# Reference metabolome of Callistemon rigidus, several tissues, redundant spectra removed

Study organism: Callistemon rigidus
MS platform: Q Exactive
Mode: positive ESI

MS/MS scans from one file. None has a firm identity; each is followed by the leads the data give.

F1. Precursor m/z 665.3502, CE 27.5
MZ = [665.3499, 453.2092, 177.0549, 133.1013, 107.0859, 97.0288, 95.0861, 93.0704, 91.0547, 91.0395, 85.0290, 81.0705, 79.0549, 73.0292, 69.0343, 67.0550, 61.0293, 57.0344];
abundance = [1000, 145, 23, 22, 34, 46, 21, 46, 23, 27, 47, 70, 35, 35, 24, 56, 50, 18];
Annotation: C33H54NaO12+; most likely C33H54O12 as [M+Na]+. No structure assigned. (p = 0.77).
Assigned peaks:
  57.0344 = C3H5O+
  61.0293 = C2H5O2+
  67.0550 = C5H7+
  69.0343 = C4H5O+
  73.0292 = C3H5O2+
  79.0549 = C6H7+
  81.0705 = C6H9+
  85.0290 = C4H5O2+
  91.0395 = C3H7O3+
  91.0547 = C7H7+
  93.0704 = C7H9+
  95.0861 = C7H11+
  97.0288 = C5H5O2+
  107.0859 = C8H11+
  133.1013 = C10H13+
  177.0549 = C10H9O3+
  453.2092 = C21H34NaO9+
  665.3499 = precursor

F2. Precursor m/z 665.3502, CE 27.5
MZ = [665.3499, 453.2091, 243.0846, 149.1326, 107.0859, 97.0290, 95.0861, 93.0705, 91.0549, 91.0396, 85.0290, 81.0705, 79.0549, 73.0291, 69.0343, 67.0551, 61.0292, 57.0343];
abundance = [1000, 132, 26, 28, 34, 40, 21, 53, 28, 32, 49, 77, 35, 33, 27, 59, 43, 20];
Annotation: C33H54NaO12+; most likely C33H54O12 as [M+Na]+. No structure assigned. (p = 0.78).
Assigned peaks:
  57.0343 = C3H5O+
  61.0292 = C2H5O2+
  67.0551 = C5H7+
  69.0343 = C4H5O+
  73.0291 = C3H5O2+
  79.0549 = C6H7+
  81.0705 = C6H9+
  85.0290 = C4H5O2+
  91.0396 = C3H7O3+
  91.0549 = C7H7+
  93.0705 = C7H9+
  95.0861 = C7H11+
  97.0290 = C5H5O2+
  107.0859 = C8H11+
  149.1326 = C11H17+
  243.0846 = C9H16NaO6+
  453.2091 = C21H34NaO9+
  665.3499 = precursor

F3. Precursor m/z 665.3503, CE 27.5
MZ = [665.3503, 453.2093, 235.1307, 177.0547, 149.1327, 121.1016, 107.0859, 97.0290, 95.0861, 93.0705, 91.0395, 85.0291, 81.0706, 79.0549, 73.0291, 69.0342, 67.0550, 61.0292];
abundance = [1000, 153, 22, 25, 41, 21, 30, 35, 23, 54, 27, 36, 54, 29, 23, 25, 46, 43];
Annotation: C33H54NaO12+; most likely C33H54O12 as [M+Na]+. No structure assigned. (p = 0.77).
Assigned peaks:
  61.0292 = C2H5O2+
  67.0550 = C5H7+
  69.0342 = C4H5O+
  73.0291 = C3H5O2+
  79.0549 = C6H7+
  81.0706 = C6H9+
  85.0291 = C4H5O2+
  91.0395 = C3H7O3+
  93.0705 = C7H9+
  95.0861 = C7H11+
  97.0290 = C5H5O2+
  107.0859 = C8H11+
  121.1016 = C9H13+
  149.1327 = C11H17+
  177.0547 = C10H9O3+
  235.1307 = C12H20NaO3+
  453.2093 = C21H34NaO9+
  665.3503 = precursor

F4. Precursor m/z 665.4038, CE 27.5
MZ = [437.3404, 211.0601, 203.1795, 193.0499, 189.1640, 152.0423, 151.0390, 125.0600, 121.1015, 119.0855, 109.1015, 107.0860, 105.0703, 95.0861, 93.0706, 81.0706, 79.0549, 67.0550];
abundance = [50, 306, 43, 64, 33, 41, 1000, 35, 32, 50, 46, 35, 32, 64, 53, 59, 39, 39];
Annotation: C40H57O8+; most likely C40H56O8 as [M+H]+. No structure assigned. (p = 0.84).
Assigned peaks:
  81.0706 = C6H9+
  93.0706 = C7H9+
  95.0861 = C7H11+
  109.1015 = C8H13+
  119.0855 = C9H11+
  151.0390 = C8H7O3+
  193.0499 = C10H9O4+
  203.1795 = C15H23+
  211.0601 = C10H11O5+
  437.3404 = C30H45O2+

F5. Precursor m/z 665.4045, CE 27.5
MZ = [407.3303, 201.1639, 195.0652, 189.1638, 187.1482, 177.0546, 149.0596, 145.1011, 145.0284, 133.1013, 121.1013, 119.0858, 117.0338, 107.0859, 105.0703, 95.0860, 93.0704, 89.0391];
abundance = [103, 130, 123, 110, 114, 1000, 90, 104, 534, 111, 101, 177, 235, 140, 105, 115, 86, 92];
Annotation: C40H57O8+; most likely C40H56O8 as [M+H]+. No structure assigned. Class: Prenol lipids. (p = 0.98).
Assigned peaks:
  89.0391 = C7H5+
  93.0704 = C7H9+
  95.0860 = C7H11+
  105.0703 = C8H9+
  107.0859 = C8H11+
  117.0338 = C8H5O+
  119.0858 = C9H11+
  121.1013 = C9H13+
  133.1013 = C10H13+
  145.0284 = C9H5O2+
  145.1011 = C11H13+
  149.0596 = C9H9O2+
  177.0546 = C10H9O3+
  187.1482 = C14H19+
  189.1638 = C14H21+
  195.0652 = C10H11O4+
  201.1639 = C15H21+
  407.3303 = C29H43O+
Chance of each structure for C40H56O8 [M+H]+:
  3-O-trans-Feruloyleuscaphic acid, COc1cc(C=CC(=O)OC2C(O)CC3(C)C(CCC4(C)C3CC=C3C5C(C(=O)O)(CCC(C)C5(C)O)CCC34C)C2(C)C)ccc1O (0.14)
  COc1cc(C=CC(=O)OCC2(C)C(O)C(O)CC3(C)C2CCC2(C)C3CC=C3C4CC(C)(C)CCC4(C(=O)O)CCC32C)ccc1O (in silico) (0.03)
  none of these (0.83)

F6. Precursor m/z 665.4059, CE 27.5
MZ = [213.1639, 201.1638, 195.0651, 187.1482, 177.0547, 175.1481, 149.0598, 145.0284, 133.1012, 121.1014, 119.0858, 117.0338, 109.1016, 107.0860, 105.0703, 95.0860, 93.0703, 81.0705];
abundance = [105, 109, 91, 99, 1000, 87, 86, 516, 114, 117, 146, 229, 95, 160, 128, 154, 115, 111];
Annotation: C40H57O8+; most likely C40H56O8 as [M+H]+. No structure assigned. Class: Prenol lipids. (p = 0.98).
Assigned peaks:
  81.0705 = C6H9+
  93.0703 = C7H9+
  95.0860 = C7H11+
  105.0703 = C8H9+
  107.0860 = C8H11+
  109.1016 = C8H13+
  117.0338 = C8H5O+
  119.0858 = C9H11+
  121.1014 = C9H13+
  133.1012 = C10H13+
  145.0284 = C9H5O2+
  149.0598 = C9H9O2+
  175.1481 = C13H19+
  177.0547 = C10H9O3+
  187.1482 = C14H19+
  195.0651 = C10H11O4+
  201.1638 = C15H21+
  213.1639 = C16H21+
Chance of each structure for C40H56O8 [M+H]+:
  3-O-trans-Feruloyleuscaphic acid, COc1cc(C=CC(=O)OC2C(O)CC3(C)C(CCC4(C)C3CC=C3C5C(C(=O)O)(CCC(C)C5(C)O)CCC34C)C2(C)C)ccc1O (0.14)
  COc1cc(C=CC(=O)OCC2(C)C(O)C(O)CC3(C)C2CCC2(C)C3CC=C3C4CC(C)(C)CCC4(C(=O)O)CCC32C)ccc1O (in silico) (0.03)
  none of these (0.83)

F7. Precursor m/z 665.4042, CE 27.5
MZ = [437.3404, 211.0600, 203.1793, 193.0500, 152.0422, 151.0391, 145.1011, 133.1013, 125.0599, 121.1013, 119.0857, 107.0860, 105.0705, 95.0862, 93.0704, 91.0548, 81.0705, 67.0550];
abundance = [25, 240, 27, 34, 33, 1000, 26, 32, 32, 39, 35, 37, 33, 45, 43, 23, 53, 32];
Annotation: Tentative composition C40H57O8+. (p = 0.88).
Assigned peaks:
  81.0705 = C6H9+
  93.0704 = C7H9+
  95.0862 = C7H11+
  151.0391 = C8H7O3+
  211.0600 = C10H11O5+

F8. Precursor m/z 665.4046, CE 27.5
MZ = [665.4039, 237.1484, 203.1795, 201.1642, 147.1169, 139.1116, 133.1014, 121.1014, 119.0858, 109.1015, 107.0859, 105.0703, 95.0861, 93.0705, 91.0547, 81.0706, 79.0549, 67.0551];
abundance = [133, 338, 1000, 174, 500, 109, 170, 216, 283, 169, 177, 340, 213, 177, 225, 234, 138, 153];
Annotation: Tentative composition C40H57O8+. (p = 0.77).
Assigned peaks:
  67.0551 = C5H7+
  79.0549 = C6H7+
  81.0706 = C6H9+
  91.0547 = C7H7+
  93.0705 = C7H9+
  95.0861 = C7H11+
  105.0703 = C8H9+
  107.0859 = C8H11+
  109.1015 = C8H13+
  119.0858 = C9H11+
  121.1014 = C9H13+
  133.1014 = C10H13+
  139.1116 = C9H15O+
  147.1169 = C11H15+
  201.1642 = C15H21+
  203.1795 = C15H23+
  237.1484 = C14H21O3+
  665.4039 = precursor

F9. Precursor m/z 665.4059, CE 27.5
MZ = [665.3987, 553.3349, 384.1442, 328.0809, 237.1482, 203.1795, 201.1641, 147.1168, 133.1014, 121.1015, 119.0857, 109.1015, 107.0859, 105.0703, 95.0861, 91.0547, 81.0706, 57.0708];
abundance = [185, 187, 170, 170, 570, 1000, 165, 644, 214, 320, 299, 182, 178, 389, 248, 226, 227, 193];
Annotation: Tentative composition C40H57O8+. (p = 0.77).
Assigned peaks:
  57.0708 = C4H9+
  81.0706 = C6H9+
  91.0547 = C7H7+
  95.0861 = C7H11+
  105.0703 = C8H9+
  107.0859 = C8H11+
  109.1015 = C8H13+
  119.0857 = C9H11+
  121.1015 = C9H13+
  133.1014 = C10H13+
  147.1168 = C11H15+
  201.1641 = C15H21+
  203.1795 = C15H23+
  237.1482 = C14H21O3+
  665.3987 = precursor

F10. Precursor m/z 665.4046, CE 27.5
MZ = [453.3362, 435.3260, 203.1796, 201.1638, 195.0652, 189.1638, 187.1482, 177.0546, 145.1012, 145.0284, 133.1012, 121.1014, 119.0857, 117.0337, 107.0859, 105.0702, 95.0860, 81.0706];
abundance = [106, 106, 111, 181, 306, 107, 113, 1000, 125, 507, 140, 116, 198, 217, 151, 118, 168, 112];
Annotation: C40H57O8+; most likely C40H56O8 as [M+H]+. No structure assigned. Class: Prenol lipids. (p = 0.97).
Assigned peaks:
  81.0706 = C6H9+
  95.0860 = C7H11+
  105.0702 = C8H9+
  107.0859 = C8H11+
  117.0337 = C8H5O+
  119.0857 = C9H11+
  121.1014 = C9H13+
  133.1012 = C10H13+
  145.0284 = C9H5O2+
  145.1012 = C11H13+
  177.0546 = C10H9O3+
  187.1482 = C14H19+
  189.1638 = C14H21+
  195.0652 = C10H11O4+
  201.1638 = C15H21+
  203.1796 = C15H23+
  435.3260 = C30H43O2+
  453.3362 = C30H45O3+
Chance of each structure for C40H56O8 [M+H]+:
  3-O-trans-Feruloyleuscaphic acid, COc1cc(C=CC(=O)OC2C(O)CC3(C)C(CCC4(C)C3CC=C3C5C(C(=O)O)(CCC(C)C5(C)O)CCC34C)C2(C)C)ccc1O (0.14)
  COc1cc(C=CC(=O)OCC2(C)C(O)C(O)CC3(C)C2CCC2(C)C3CC=C3C4CC(C)(C)CCC4(C(=O)O)CCC32C)ccc1O (in silico) (0.03)
  none of these (0.83)

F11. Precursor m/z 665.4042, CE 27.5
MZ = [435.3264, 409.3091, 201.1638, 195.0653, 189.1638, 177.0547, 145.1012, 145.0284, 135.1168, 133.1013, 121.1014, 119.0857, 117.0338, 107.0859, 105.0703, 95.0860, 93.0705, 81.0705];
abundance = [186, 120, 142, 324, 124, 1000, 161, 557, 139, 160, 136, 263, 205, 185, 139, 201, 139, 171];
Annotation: C40H57O8+; most likely C40H56O8 as [M+H]+. No structure assigned. Class: Prenol lipids. (p = 0.96).
Assigned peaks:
  81.0705 = C6H9+
  93.0705 = C7H9+
  95.0860 = C7H11+
  105.0703 = C8H9+
  107.0859 = C8H11+
  117.0338 = C8H5O+
  119.0857 = C9H11+
  121.1014 = C9H13+
  133.1013 = C10H13+
  135.1168 = C10H15+
  145.0284 = C9H5O2+
  145.1012 = C11H13+
  177.0547 = C10H9O3+
  189.1638 = C14H21+
  195.0653 = C10H11O4+
  201.1638 = C15H21+
  409.3091 = C28H41O2+
  435.3264 = C30H43O2+
Chance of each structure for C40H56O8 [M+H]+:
  3-O-trans-Feruloyleuscaphic acid, COc1cc(C=CC(=O)OC2C(O)CC3(C)C(CCC4(C)C3CC=C3C5C(C(=O)O)(CCC(C)C5(C)O)CCC34C)C2(C)C)ccc1O (0.14)
  COc1cc(C=CC(=O)OCC2(C)C(O)C(O)CC3(C)C2CCC2(C)C3CC=C3C4CC(C)(C)CCC4(C(=O)O)CCC32C)ccc1O (in silico) (0.03)
  none of these (0.83)

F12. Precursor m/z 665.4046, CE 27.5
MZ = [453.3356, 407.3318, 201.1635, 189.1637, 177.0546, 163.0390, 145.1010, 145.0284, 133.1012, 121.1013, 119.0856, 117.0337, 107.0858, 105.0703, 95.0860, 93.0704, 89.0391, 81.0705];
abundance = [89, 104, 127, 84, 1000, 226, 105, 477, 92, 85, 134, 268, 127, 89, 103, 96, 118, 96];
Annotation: C40H57O8+; most likely C40H56O8 as [M+H]+. No structure assigned. Class: Prenol lipids. (p = 0.96).
Assigned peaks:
  81.0705 = C6H9+
  89.0391 = C7H5+
  93.0704 = C7H9+
  95.0860 = C7H11+
  105.0703 = C8H9+
  107.0858 = C8H11+
  117.0337 = C8H5O+
  119.0856 = C9H11+
  121.1013 = C9H13+
  133.1012 = C10H13+
  145.0284 = C9H5O2+
  145.1010 = C11H13+
  163.0390 = C9H7O3+
  177.0546 = C10H9O3+
  189.1637 = C14H21+
  201.1635 = C15H21+
  407.3318 = C29H43O+
  453.3356 = C30H45O3+
Chance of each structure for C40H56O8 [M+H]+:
  3-O-trans-Feruloyleuscaphic acid, COc1cc(C=CC(=O)OC2C(O)CC3(C)C(CCC4(C)C3CC=C3C5C(C(=O)O)(CCC(C)C5(C)O)CCC34C)C2(C)C)ccc1O (0.14)
  COc1cc(C=CC(=O)OCC2(C)C(O)C(O)CC3(C)C2CCC2(C)C3CC=C3C4CC(C)(C)CCC4(C(=O)O)CCC32C)ccc1O (in silico) (0.03)
  none of these (0.83)

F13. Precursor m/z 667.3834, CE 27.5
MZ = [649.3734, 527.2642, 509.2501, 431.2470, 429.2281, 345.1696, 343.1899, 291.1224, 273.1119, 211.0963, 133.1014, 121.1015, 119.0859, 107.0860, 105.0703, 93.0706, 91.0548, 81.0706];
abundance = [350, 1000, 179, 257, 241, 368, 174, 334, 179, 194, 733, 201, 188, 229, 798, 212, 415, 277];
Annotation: Tentative composition C39H55O9+. (p = 0.79).
Assigned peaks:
  81.0706 = C6H9+
  91.0548 = C7H7+
  93.0706 = C7H9+
  105.0703 = C8H9+
  107.0860 = C8H11+
  119.0859 = C9H11+
  121.1015 = C9H13+
  133.1014 = C10H13+
  211.0963 = C11H15O4+
  273.1119 = C16H17O4+
  291.1224 = C16H19O5+
  343.1899 = C21H27O4+
  345.1696 = C20H25O5+
  429.2281 = C25H33O6+
  527.2642 = C30H39O8+ (loss of C9H16O)
  649.3734 = C39H53O8+ (loss of H2O)

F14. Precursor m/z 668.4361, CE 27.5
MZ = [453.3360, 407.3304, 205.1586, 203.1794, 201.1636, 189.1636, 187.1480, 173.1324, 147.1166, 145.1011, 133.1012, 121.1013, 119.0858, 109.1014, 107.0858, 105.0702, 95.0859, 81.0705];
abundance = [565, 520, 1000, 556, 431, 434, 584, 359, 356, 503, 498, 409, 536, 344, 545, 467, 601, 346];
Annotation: C36H62NO10+; most likely C36H58O10 as [M+NH4]+. No structure assigned. Class: Prenol lipids. (p = 0.99).
Assigned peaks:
  81.0705 = C6H9+
  95.0859 = C7H11+
  105.0702 = C8H9+
  107.0858 = C8H11+
  109.1014 = C8H13+
  119.0858 = C9H11+
  121.1013 = C9H13+
  133.1012 = C10H13+
  145.1011 = C11H13+
  147.1166 = C11H15+
  173.1324 = C13H17+
  187.1480 = C14H19+
  189.1636 = C14H21+
  201.1636 = C15H21+
  203.1794 = C15H23+
  205.1586 = C14H21O+
Chance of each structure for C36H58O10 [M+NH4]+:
  Pedunculoside, CC1CCC2(C(=O)OC3OC(CO)C(O)C(O)C3O)CCC3(C)C(=CCC4C5(C)CCC(O)C(C)(CO)C5CCC43C)C2C1(C)O (0.12)
  CC1(C)CCC2(C(=O)OC3OC(CO)C(O)C(O)C3O)CCC3(C)C(=CCC4C5(C)CC(O)C(O)C(C)(C)C5CCC43C)C2C1O (0.07)
  CC1(C)CCC2(C(=O)O)CCC3(C)C(=CCC4C5(C)CC(O)C(OC6OC(CO)C(O)C(O)C6O)C(C)(CO)C5CCC43C)C2C1 (0.06)
  none of these (0.75)

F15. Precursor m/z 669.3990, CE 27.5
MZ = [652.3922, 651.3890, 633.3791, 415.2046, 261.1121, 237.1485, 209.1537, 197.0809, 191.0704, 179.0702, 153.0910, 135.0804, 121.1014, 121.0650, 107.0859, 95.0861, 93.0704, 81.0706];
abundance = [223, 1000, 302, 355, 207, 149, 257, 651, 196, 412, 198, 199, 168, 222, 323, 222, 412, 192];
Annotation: Candidate ion formulas, none certain: C39H57O9+ (86% of fragment height). The first would be C39H56O9 as [M+H]+. If C39H57O9+: assigned ions: 651.3890 C39H55O8+, 633.3791 C39H53O7+, 261.1121 C15H17O4+, 237.1485 C14H21O3+, 209.1537 C13H21O2+, 197.0809 C10H13O4+, 191.0704 C11H11O3+, 179.0702 C10H11O3+, 153.0910 C9H13O2+, 135.0804 C9H11O+, 121.1014 C9H13+, 121.0650 C8H9O+, 107.0859 C8H11+, 95.0861 C7H11+, 93.0704 C7H9+, 81.0706 C6H9+. Mass differences fit H2O to 651.3890, 2 H2O to 633.3791.

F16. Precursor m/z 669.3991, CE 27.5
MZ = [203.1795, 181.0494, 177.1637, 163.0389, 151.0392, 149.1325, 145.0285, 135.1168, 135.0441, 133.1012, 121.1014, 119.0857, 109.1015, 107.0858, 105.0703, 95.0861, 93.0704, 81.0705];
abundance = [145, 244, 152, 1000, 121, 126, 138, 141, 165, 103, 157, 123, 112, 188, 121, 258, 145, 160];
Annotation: Tentative composition C39H57O9+. (p = 0.58).
Assigned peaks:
  81.0705 = C6H9+
  93.0704 = C7H9+
  95.0861 = C7H11+
  105.0703 = C8H9+
  107.0858 = C8H11+
  109.1015 = C8H13+
  119.0857 = C9H11+
  121.1014 = C9H13+
  133.1012 = C10H13+
  135.0441 = C8H7O2+
  135.1168 = C10H15+
  145.0285 = C9H5O2+
  149.1325 = C11H17+
  151.0392 = C8H7O3+
  163.0389 = C9H7O3+
  177.1637 = C13H21+
  181.0494 = C9H9O4+
  203.1795 = C15H23+

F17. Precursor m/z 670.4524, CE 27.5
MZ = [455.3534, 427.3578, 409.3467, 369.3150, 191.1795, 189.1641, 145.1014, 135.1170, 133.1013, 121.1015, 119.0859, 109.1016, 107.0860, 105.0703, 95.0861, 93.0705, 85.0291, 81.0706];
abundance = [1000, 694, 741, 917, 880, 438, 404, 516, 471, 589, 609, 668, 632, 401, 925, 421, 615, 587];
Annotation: Composition C36H64NO10+; not identified further. Class: Prenol lipids. (p = 1.00).
Assigned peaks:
  81.0706 = C6H9+
  85.0291 = C4H5O2+
  93.0705 = C7H9+
  95.0861 = C7H11+
  105.0703 = C8H9+
  107.0860 = C8H11+
  109.1016 = C8H13+
  119.0859 = C9H11+
  121.1015 = C9H13+
  133.1013 = C10H13+
  135.1170 = C10H15+
  145.1014 = C11H13+
  189.1641 = C14H21+
  191.1795 = C14H23+
  369.3150 = C26H41O+
  427.3578 = C29H47O2+

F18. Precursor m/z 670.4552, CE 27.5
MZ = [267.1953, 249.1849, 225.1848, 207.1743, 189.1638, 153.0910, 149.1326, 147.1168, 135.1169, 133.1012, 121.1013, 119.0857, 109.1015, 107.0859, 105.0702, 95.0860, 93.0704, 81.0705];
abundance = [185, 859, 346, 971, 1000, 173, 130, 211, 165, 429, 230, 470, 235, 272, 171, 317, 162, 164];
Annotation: Small ions: 149.1326 C11H17+, 147.1168 C11H15+, 135.1169 C10H15+, 133.1012 C10H13+, 121.1013 C9H13+, 119.0857 C9H11+, 109.1015 C8H13+, 107.0859 C8H11+, 105.0702 C8H9+, 95.0860 C7H11+, 93.0704 C7H9+, 81.0705 C6H9+.

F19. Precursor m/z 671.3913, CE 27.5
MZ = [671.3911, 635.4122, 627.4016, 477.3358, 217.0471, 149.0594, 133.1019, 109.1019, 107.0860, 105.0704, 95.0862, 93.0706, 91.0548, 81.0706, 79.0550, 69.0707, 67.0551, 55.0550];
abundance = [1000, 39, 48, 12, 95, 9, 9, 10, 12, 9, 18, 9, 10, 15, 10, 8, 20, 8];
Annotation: Mass differences fit CO2 to 627.4016. Small ions: 133.1019 C10H13+, 107.0860 C8H11+, 105.0704 C8H9+, 95.0862 C7H11+, 91.0548 C7H7+, 81.0706 C6H9+.

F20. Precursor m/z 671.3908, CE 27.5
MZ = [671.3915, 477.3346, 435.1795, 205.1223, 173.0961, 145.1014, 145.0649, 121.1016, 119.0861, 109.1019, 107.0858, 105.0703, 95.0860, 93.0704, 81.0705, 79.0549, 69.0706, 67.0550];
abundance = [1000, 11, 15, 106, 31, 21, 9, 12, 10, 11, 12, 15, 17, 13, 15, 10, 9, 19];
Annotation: Candidate ion formulas, none certain: C35H60O10P+ (83% of fragment height). Small ions: 145.1014 C11H13+, 121.1016 C9H13+, 119.0861 C9H11+, 107.0858 C8H11+, 105.0703 C8H9+, 95.0860 C7H11+, 93.0704 C7H9+, 81.0705 C6H9+, 79.0549 C6H7+.

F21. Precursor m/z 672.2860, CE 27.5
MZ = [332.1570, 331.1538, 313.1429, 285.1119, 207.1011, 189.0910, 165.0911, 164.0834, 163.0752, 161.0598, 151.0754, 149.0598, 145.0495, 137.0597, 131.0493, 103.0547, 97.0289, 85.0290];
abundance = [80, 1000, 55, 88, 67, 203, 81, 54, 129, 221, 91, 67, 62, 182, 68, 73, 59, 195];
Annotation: C31H46NO15+; most likely C31H42O15 as [M+NH4]+. No structure assigned. (p = 0.84).
Assigned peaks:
  85.0290 = C4H5O2+
  97.0289 = C5H5O2+
  103.0547 = C8H7+
  131.0493 = C9H7O+
  137.0597 = C8H9O2+
  145.0495 = C6H9O4+
  149.0598 = C9H9O2+
  151.0754 = C9H11O2+
  161.0598 = C10H9O2+
  163.0752 = C10H11O2+
  165.0911 = C10H13O2+
  189.0910 = C12H13O2+
  207.1011 = C12H15O3+
  285.1119 = C17H17O4+
  313.1429 = C19H21O4+
  331.1538 = C19H23O5+
Chance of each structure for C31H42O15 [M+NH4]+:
  COc1cc(C2Oc3c(OC)cc(CCCO)cc3C2COC2OC(COC3OCC(O)(CO)C3O)C(O)C(O)C2O)ccc1O (0.15)
  Plantagineoside a, O=C(CCCCc1ccc(OC2OC(CO)C(O)C(O)C2O)c(O)c1)CCc1ccc(OC2OC(CO)C(O)C(O)C2O)c(O)c1 (0.07)
  none of these (0.78)

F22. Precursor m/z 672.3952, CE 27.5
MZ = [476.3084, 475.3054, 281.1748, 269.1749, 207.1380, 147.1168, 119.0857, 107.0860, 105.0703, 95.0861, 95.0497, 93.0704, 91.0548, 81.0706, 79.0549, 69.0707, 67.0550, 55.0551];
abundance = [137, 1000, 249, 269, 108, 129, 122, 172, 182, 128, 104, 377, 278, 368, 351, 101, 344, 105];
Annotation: C34H58NO12+; most likely C34H54O12 as [M+NH4]+. No structure assigned. (p = 0.87).
Assigned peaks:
  55.0551 = C4H7+
  67.0550 = C5H7+
  69.0707 = C5H9+
  79.0549 = C6H7+
  81.0706 = C6H9+
  91.0548 = C7H7+
  93.0704 = C7H9+
  95.0497 = C6H7O+
  95.0861 = C7H11+
  105.0703 = C8H9+
  107.0860 = C8H11+
  119.0857 = C9H11+
  147.1168 = C11H15+
  207.1380 = C13H19O2+
  269.1749 = C15H25O4+
  281.1748 = C16H25O4+
  475.3054 = C28H43O6+ (loss of C6H15NO6)

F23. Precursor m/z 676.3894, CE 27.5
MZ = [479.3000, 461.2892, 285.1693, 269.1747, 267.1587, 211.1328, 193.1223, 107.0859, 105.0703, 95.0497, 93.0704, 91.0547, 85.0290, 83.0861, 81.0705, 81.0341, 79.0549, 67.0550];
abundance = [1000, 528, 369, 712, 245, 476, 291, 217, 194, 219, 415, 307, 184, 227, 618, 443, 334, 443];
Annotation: C33H58NO13+; most likely C33H54O13 as [M+NH4]+. No structure assigned. (p = 0.83).
Assigned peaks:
  67.0550 = C5H7+
  79.0549 = C6H7+
  81.0341 = C5H5O+
  81.0705 = C6H9+
  83.0861 = C6H11+
  85.0290 = C4H5O2+
  91.0547 = C7H7+
  93.0704 = C7H9+
  95.0497 = C6H7O+
  105.0703 = C8H9+
  107.0859 = C8H11+
  193.1223 = C12H17O2+
  211.1328 = C12H19O3+
  267.1587 = C15H23O4+
  269.1747 = C15H25O4+
  285.1693 = C15H25O5+
  479.3000 = C27H43O7+ (loss of C6H15NO6)

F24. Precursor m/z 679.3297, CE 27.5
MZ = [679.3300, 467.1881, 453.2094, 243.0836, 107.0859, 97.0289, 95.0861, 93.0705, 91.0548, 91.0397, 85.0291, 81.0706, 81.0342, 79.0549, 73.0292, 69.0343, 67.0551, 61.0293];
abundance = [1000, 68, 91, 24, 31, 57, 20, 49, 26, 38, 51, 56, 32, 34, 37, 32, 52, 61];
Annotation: Small ions: 107.0859 C8H11+, 97.0289 C5H5O2+, 95.0861 C7H11+, 93.0705 C7H9+, 91.0548 C7H7+, 91.0397 C3H7O3+, 85.0291 C4H5O2+, 81.0342 C5H5O+, 79.0549 C6H7+. Often a marker: 91.0548 (benzyl or tropylium); isomers are possible.

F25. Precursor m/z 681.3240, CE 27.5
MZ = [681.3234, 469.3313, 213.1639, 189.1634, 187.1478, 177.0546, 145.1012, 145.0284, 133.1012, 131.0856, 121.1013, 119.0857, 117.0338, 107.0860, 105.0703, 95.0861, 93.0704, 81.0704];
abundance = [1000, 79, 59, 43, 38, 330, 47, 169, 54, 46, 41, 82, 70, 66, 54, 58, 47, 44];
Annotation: Candidate ion formulas, none certain: C36H50NaO11+ (100% of fragment height). Small ions: 145.1012 C11H13+, 133.1012 C10H13+, 131.0856 C10H11+, 121.1013 C9H13+, 119.0857 C9H11+, 107.0860 C8H11+, 105.0703 C8H9+, 95.0861 C7H11+, 93.0704 C7H9+, 81.0704 C6H9+.
